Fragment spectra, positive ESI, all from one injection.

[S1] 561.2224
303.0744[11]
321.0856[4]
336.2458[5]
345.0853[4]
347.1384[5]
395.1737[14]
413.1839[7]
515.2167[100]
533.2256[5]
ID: Precursor loses CH2O2 to 515.2167. Formula candidates: C23H37N4O10S+ 0.31. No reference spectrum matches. tR 6.9 min.

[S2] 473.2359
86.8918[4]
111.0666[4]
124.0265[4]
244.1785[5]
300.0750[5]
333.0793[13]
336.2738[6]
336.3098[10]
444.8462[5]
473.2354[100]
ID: Composition C21H38NaO10+; not identified further. Another ion of the same compound would help confirm this. tR 6.0 min.

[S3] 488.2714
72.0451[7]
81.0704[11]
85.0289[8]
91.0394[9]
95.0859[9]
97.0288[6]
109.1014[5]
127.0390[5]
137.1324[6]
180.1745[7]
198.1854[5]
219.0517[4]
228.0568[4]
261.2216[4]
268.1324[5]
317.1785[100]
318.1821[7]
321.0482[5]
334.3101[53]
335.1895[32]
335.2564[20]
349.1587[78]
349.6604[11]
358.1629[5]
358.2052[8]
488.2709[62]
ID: By mass alone: 137.1324 C10H17+, 109.1014 C8H13+, 97.0288 C5H5O2+, 95.0859 C7H11+, 91.0394 C3H7O3+, 85.0289 C4H5O2+, 81.0704 C6H9+, 72.0451 C3H6NO+. Formula: undetermined. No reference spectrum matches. tR 8.4 min.

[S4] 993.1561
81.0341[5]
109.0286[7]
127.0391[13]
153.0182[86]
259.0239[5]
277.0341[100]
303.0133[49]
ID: By mass alone: 127.0391 C6H7O3+, 109.0286 C6H5O2+. Formula: undetermined. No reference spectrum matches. tR 5.4 min.

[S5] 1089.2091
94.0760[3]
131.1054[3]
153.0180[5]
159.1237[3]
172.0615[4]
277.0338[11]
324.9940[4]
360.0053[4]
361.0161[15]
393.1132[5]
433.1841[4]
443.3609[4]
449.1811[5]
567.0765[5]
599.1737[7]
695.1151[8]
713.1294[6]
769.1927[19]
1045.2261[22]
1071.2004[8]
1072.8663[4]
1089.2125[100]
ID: Precursor loses H2O to 1071.2004. By mass alone: 159.1237 C6H15N4O+. Formula: undetermined. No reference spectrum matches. tR 5.4 min.

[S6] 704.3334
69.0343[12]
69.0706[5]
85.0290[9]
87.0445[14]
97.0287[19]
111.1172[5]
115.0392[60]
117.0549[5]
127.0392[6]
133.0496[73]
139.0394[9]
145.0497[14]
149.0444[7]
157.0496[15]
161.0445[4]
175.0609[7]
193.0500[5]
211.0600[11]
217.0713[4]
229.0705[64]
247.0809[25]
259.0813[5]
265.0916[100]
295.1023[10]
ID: By mass alone: 139.0394 C7H7O3+, 127.0392 C6H7O3+, 117.0549 C5H9O3+, 115.0392 C5H7O3+, 111.1172 C8H15+, 97.0287 C5H5O2+, 87.0445 C4H7O2+, 85.0290 C4H5O2+, 69.0343 C4H5O+. Formula: undetermined. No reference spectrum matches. tR 5.1 min.

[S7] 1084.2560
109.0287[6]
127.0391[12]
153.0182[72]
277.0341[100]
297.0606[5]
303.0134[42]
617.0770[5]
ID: By mass alone: 127.0391 C6H7O3+, 109.0287 C6H5O2+. Formula: undetermined. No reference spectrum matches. tR 5.4 min.

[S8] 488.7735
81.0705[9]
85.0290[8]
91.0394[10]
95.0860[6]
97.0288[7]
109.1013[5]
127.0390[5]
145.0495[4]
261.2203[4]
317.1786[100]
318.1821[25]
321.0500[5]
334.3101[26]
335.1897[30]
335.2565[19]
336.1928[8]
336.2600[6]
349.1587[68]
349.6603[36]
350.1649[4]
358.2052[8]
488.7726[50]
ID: By mass alone: 127.0390 C6H7O3+, 109.1013 C8H13+, 97.0288 C5H5O2+, 95.0860 C7H11+, 91.0394 C3H7O3+, 85.0290 C4H5O2+, 81.0705 C6H9+. Formula: undetermined. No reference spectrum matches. tR 8.4 min.

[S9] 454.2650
69.0706[90] "C5H9+"
85.0293[7] "C4H5O2+"
111.1171[100] "C8H15+"
129.1274[25] "C8H17O+"
257.1745[15] "C14H25O4+"
336.2564[5]
ID: Tentative composition C20H40NO10+. Confidence 0.63. tR 6.8 min.

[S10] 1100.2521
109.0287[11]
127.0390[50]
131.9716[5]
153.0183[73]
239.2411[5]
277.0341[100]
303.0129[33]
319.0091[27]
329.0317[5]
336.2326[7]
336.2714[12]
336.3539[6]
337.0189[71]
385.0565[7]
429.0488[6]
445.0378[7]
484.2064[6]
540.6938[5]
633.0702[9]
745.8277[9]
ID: By mass alone: 127.0390 C6H7O3+, 109.0287 C6H5O2+. Formula: undetermined. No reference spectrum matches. tR 5.7 min.

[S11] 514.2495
85.0289[8] "C4H5O2+"
87.0446[20] "C4H7O2+"
97.0288[100] "C5H5O2+"
115.0390[6] "C5H7O3+"
127.0390[5] "C6H7O3+"
143.0343[5] "C6H7O4+"
187.0243[37] "C7H7O6+"
305.0862[5]
336.2057[7]
336.2411[7]
336.3058[4]
ID: Tentative composition C21H40NO13+. Another ion of the same compound would help confirm this. Confidence 0.79. tR 5.3 min.

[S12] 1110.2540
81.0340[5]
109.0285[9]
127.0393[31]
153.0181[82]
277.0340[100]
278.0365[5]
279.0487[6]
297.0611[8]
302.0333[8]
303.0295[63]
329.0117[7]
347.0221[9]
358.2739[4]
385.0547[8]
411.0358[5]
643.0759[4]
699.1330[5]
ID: By mass alone: 127.0393 C6H7O3+, 109.0285 C6H5O2+, 81.0340 C5H5O+. Formula: undetermined. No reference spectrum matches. tR 6.4 min.

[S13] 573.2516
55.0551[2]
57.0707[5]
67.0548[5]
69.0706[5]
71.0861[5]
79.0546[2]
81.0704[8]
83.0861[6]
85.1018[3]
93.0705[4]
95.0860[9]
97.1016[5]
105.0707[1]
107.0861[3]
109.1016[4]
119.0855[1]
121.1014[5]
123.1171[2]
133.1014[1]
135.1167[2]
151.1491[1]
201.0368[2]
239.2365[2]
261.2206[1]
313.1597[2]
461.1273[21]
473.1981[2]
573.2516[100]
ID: By mass alone: 135.1167 C10H15+, 133.1014 C10H13+, 123.1171 C9H15+, 121.1014 C9H13+, 119.0855 C9H11+, 109.1016 C8H13+, 107.0861 C8H11+, 105.0707 C8H9+, 97.1016 C7H13+, 95.0860 C7H11+, 93.0705 C7H9+, 85.1018 C6H13+, 83.0861 C6H11+, 81.0704 C6H9+, 79.0546 C6H7+, 71.0861 C5H11+, 69.0706 C5H9+, 67.0548 C5H7+, 57.0707 C4H9+, 55.0551 C4H7+. Formula candidates: C25H42NaO13+ 0.45. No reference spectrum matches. tR 7.0 min.

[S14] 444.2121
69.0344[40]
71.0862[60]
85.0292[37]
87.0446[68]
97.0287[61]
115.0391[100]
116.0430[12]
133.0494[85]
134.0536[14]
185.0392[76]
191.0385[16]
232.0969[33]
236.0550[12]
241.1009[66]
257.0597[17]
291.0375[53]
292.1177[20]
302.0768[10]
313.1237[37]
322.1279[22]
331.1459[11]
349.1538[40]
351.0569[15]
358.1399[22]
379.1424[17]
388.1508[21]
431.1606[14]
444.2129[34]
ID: Precursor loses C4H8 to 388.1508. By mass alone: 115.0391 C5H7O3+, 97.0287 C5H5O2+, 87.0446 C4H7O2+, 85.0292 C4H5O2+, 71.0862 C5H11+. Formula candidates: C23H30N3O6+ 0.23. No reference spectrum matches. tR 5.3 min.

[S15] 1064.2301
153.0177[5] "C7H5O4+"
165.0545[5] "C9H9O3+"
179.0701[5] "C10H11O3+"
183.0286[8] "C8H7O5+"
193.0500[17] "C10H9O4+"
205.0854[7] "C12H13O3+"
245.1180[6] "C15H17O3+"
263.1275[77] "C15H19O4+"
277.0341[51] "C13H9O7+"
289.0344[10] "C14H9O7+"
301.0330[5] "C15H9O7+"
303.0134[28]
315.0158[4]
327.0152[6]
336.2791[6]
336.3165[8]
343.0459[7] "C17H11O8+"
345.0241[100] "C16H9O9+"
367.0453[5] "C19H11O8+"
385.0544[5] "C19H13O9+"
399.0416[4] "C12H15O15+"
411.0345[7] "C20H11O10+"
425.4044[4]
447.0558[6] "C20H15O12+"
481.2437[5]
745.8644[5]
767.0720[12] "C34H23O21+"
1047.1958[6]
ID: Tentative composition C49H46NO26+. Confidence 0.53. tR 6.0 min.

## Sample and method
Source: Medinilla magnifica
MS platform: Orbitrap Fusion
Setting: botanical garden, adult live plants
Material: leaf
Project: UM Matthaei botanical garden & Herbarium
MassIVE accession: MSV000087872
